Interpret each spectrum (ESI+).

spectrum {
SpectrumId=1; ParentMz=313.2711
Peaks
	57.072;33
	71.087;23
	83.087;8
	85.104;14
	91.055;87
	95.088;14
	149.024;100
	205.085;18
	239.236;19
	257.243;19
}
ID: Best ion formula, uncertain: C19H37O3+. A better scan would help confirm this. Eluted at 486 s.

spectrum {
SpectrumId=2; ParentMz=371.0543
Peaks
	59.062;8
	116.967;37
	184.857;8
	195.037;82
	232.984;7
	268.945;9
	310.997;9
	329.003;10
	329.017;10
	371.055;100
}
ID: Likely metal adduct ion. Eluted at 460 s.

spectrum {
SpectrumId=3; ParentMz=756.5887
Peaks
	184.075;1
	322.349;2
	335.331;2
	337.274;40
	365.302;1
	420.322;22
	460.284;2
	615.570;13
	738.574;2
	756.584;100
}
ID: Precursor loses C2H8NO4P to 615.570. Formula: undetermined. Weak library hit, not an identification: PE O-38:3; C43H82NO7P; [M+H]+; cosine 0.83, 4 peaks. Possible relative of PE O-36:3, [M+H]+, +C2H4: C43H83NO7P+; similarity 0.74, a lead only. Eluted at 476 s.

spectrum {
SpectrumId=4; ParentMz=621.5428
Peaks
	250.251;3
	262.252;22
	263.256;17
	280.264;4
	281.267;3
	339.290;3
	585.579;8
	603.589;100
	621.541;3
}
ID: Best ion formula, uncertain: C39H73O5+. Much of the strong signal is not assigned to this ion. Eluted at 491 s.

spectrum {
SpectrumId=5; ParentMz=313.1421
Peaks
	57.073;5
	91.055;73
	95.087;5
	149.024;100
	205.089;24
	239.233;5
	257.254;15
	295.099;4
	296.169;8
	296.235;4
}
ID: Ranked ion formulas (unconfirmed): C19H21O4+, score 0.68. The first would be C19H20O4 as [M+H]+. Assuming C19H21O4+: fragments: 149.024 C8H5O3+, 95.087 C7H11+, 91.055 C7H7+. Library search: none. Eluted at 475 s.

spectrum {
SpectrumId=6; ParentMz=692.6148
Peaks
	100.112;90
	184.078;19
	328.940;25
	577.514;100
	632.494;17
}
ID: Best ion formula, uncertain: C43H82NO5+. A better scan would help confirm this. Eluted at 463 s.

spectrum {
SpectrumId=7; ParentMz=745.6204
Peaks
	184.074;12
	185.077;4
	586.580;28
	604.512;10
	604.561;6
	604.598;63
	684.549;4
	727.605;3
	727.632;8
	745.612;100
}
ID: Ranked ion formulas (unconfirmed): C42H86N2O6P+, score 0.36. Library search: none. Eluted at 474 s.

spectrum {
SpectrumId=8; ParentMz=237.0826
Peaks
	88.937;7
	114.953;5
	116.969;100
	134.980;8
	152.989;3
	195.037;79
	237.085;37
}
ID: Probably not a sample metabolite as such: calcium adduct ion, CaC8H21O3S+. Eluted at 460 s.

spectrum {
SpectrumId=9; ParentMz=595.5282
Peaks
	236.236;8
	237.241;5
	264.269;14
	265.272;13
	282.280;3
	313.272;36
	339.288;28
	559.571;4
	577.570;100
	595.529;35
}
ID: Best ion formula, uncertain: C37H71O5+. Much of the strong signal is not assigned to this ion. Eluted at 483 s.

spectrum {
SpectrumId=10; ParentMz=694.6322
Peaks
	83.086;3
	100.113;41 "C6H14N+"
	321.213;4
	322.213;4
	407.256;3
	579.535;100 "C37H71O4+"
	634.480;12
	694.633;80 "C43H84NO5+ (precursor)"
}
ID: Best ion formula, uncertain: C43H84NO5+. Eluted at 484 s.

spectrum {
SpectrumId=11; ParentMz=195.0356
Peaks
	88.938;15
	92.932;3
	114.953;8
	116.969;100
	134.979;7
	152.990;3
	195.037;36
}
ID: Likely inorganic or metal-containing ion. Eluted at 473 s.

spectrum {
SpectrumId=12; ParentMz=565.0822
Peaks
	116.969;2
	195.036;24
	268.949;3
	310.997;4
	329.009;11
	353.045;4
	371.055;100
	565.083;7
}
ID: Ranked ion formulas (unconfirmed): C16H27N2O16P2+, score 0.10. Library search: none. Eluted at 455 s.

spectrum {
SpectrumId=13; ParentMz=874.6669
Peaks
	184.073;2
	195.035;1
	253.088;1 "C16H13O3+"
	689.643;1
	691.600;4
	814.579;1
	815.592;20 "C47H85NaO7P+ (loss of C3H9N)"
	815.695;1
	816.700;13
	874.666;100 "C50H94NNaO7P+ (precursor)"
}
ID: Tentatively the lipid PC O-42:4 (C50H94NO7P, [M+Na]+). Eluted at 507 s.

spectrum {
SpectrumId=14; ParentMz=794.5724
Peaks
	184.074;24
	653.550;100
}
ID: Best ion formula, uncertain: C45H81NO8P+. Eluted at 427 s.

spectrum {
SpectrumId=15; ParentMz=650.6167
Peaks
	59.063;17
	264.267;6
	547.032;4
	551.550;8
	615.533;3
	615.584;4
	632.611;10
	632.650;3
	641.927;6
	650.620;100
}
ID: Precursor loses H2O to 632.611, H2O + NH3 to 615.584. Formula: undetermined. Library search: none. Eluted at 460 s.

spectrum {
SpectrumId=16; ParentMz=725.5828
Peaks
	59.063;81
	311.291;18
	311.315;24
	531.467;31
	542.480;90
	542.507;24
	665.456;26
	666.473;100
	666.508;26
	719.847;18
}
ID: Composition C45H77N2O5+; not identified further. This ion alone may not settle the call. Eluted at 458 s.

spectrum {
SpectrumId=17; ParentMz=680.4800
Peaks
	383.141;3
	439.204;9 "C26H32O4P+"
	495.267;27 "C30H40O4P+"
	551.329;37 "C34H48O4P+"
	607.391;52 "C38H56O4P+ (loss of C4H11N)"
	663.452;100 "C42H64O4P+ (loss of NH3)"
	680.481;12 "C42H67NO4P+ (precursor)"
}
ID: Likely Tris(2,4-di-tert-butylphenyl)phosphate, CC(C)(C)c1ccc(OP(=O)(Oc2ccc(C(C)(C)C)cc2C(C)(C)C)Oc2ccc(C(C)(C)C)cc2C(C)(C)C)c(C(C)(C)C)c1 or a close isomer (C42H63O4P, [M+NH4]+). Eluted at 461 s.
Chance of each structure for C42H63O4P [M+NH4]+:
36% Tris(2,4-di-tert-butylphenyl)phosphate, CC(C)(C)c1ccc(OP(=O)(Oc2ccc(C(C)(C)C)cc2C(C)(C)C)Oc2ccc(C(C)(C)C)cc2C(C)(C)C)c(C(C)(C)C)c1
4% tris(3,5-ditert-butylphenyl) phosphate, CC(C)(C)c1cc(OP(=O)(Oc2cc(C(C)(C)C)cc(C(C)(C)C)c2)Oc2cc(C(C)(C)C)cc(C(C)(C)C)c2)cc(C(C)(C)C)c1
60% other

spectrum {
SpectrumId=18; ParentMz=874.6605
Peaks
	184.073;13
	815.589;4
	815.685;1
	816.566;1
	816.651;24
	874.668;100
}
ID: Best ion formula, uncertain: C52H93NO7P+. Eluted at 480 s.

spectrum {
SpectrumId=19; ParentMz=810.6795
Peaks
	184.074;13 "C9H12O4+•"
	264.269;25 "C18H34N+"
	282.281;3
	612.604;16
	627.541;3
	627.590;3
	630.617;51 "C42H80NO2+"
	648.630;6 "C42H82NO3+"
	751.578;7
	792.670;100 "C48H90NO7+ (loss of H2O)"
}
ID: Tentatively the lipid HexCer 42:2;O2 (C48H91NO8, [M+H]+). Eluted at 479 s.

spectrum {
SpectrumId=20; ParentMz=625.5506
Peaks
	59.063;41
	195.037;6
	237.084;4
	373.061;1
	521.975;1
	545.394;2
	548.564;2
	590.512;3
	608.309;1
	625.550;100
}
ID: Composition C37H73N2O5+; not identified further. This ion alone may not settle the call. Eluted at 455 s.

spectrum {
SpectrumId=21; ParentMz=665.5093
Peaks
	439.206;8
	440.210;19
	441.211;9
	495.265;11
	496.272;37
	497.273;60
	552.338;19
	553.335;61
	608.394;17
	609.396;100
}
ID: Composition C41H70NaO5+; not identified further. This ion alone may not settle the call. Eluted at 463 s.

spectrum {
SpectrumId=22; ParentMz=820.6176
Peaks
	184.073;15 "C5H15NO4P+"
	762.597;100 "C46H83O6P+•"
}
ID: Likely the lipid PC O-40:6 (C48H86NO7P, [M+H]+). Eluted at 435 s.

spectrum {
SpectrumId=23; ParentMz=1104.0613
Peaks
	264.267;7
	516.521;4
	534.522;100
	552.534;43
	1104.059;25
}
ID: Best ion formula, uncertain: C70H139N2O6+. Much of the strong signal is not assigned to this ion. Eluted at 436 s.

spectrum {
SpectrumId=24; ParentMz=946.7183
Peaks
	264.266;14
	586.588;10
	604.605;72 "C40H78NO2+"
	604.646;5
	622.604;16
	813.648;8 "C47H89O10+"
	886.619;36
	886.658;29 "C49H92NO12+ (loss of C3H8O)"
	928.706;80 "C52H98NO12+ (loss of H2O)"
	946.715;100 "C52H100NO13+ (precursor)"
}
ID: C52H100NO13+; most likely C52H99NO13 as [M+H]+. No structure assigned. Eluted at 464 s.

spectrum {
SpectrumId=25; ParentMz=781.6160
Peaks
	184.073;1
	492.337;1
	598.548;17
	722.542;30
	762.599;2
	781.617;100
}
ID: Composition C43H87N2NaO6P+; not identified further. Eluted at 435 s.

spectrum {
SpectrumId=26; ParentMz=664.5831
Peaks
	264.269;30 "C18H34N+"
	337.273;9 "C21H37O3+"
	339.290;22 "C21H39O3+"
	365.304;15 "C23H41O3+"
	367.320;13 "C23H43O3+"
	616.604;10
	628.602;30
	629.549;67 "C41H73O4+ (loss of H2O + NH3)"
	646.609;100
	647.560;17 "C41H75O5+ (loss of NH3)"
}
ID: Composition C41H78NO5+; not identified further. Likely class: Glycerolipids. Eluted at 496 s.

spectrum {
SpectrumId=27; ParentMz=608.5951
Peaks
	236.238;18 "C16H30N+"
	250.253;20 "C17H32N+"
	254.247;2
	264.268;8 "C18H34N+"
	268.265;3
	560.584;4
	572.576;9 "C39H74NO+ (loss of 2 H2O)"
	590.587;100 "C39H76NO2+ (loss of H2O)"
	608.598;20 "C39H78NO3+ (precursor)"
}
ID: Tentatively the lipid Cer 39:1;O2 (C39H77NO3, [M+H]+). Eluted at 499 s.

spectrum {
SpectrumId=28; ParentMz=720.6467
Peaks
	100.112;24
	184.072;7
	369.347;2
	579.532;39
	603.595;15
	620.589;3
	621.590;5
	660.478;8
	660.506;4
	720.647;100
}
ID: Best ion formula, uncertain: C45H86NO5+. A better scan would help confirm this. Eluted at 492 s.

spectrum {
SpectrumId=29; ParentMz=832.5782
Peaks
	146.982;1 "C2H5NaO4P+"
	184.073;2
	627.535;2
	649.514;17
	773.507;16 "C43H75NaO8P+ (loss of C3H9N)"
	774.593;1
	787.604;1
	810.595;3
	811.598;3
	832.583;100 "C46H84NNaO8P+ (precursor)"
}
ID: C46H84NNaO8P+; most likely C46H84NO8P as [M+Na]+. No structure assigned. Likely class: Glycerophospholipids. Eluted at 415 s.

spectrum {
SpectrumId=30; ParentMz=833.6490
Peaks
	650.582;18
	774.574;26 "C44H82NNaO6P+ (loss of C3H9N)"
	775.624;1
	833.647;100 "C47H91N2NaO6P+ (precursor)"
}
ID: Likely the lipid SM 42:3;O2 (C47H91N2O6P, [M+Na]+). Eluted at 443 s.

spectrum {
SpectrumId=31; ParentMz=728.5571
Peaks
	294.318;2 "C20H40N+"
	307.300;3 "C21H39O+"
	337.274;44 "C21H37O3+"
	339.288;11 "C21H39O3+"
	390.279;5
	392.292;22 "C20H43NO4P+"
	460.281;3 "C23H43NO6P+"
	587.538;19 "C39H71O3+"
	710.544;2
	728.559;100 "C41H79NO7P+ (precursor)"
}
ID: Tentatively the lipid PE O-36:3 (C41H78NO7P, [M+H]+). Eluted at 439 s.

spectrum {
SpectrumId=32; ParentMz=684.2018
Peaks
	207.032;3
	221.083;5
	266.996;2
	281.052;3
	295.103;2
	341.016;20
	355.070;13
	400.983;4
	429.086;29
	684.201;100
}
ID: Likely siloxane background ion. Eluted at 491 s.

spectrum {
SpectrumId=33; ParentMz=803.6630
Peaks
	184.073;35 "C5H15NO4P+"
	465.343;1
	745.614;2 "C43H86O7P+ (loss of C2H6N2)"
	785.628;1
	785.660;2 "C45H90N2O6P+ (loss of H2O)"
	786.597;12
	787.659;1
	797.620;2
	803.665;100 "C45H92N2O7P+ (precursor)"
}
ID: C45H92N2O7P+; most likely C45H91N2O7P as [M+H]+. No structure assigned. Eluted at 417 s.

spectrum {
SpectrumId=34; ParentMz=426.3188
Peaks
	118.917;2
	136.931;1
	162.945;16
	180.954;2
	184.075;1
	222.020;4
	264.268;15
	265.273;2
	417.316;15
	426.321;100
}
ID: Precursor loses C6H10O5 to 264.268. Formula: undetermined. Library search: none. Eluted at 467 s.

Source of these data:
Source: Homo sapiens
Study design: Plasma from patients with treatment-resistant depression undergoing electroconvulsive therapy was profiled by untargeted LC-MS. Samples were taken before the first ECT treatment and about 3 weeks later, before the tenth treatment, to look for biomarkers of treatment response.
Time: baseline before first ECT
Treatment: electroconvulsive therapy
Material: blood plasma
Method: QTOF positive mode
Clinical group: treatment-resistant depression
Dataset: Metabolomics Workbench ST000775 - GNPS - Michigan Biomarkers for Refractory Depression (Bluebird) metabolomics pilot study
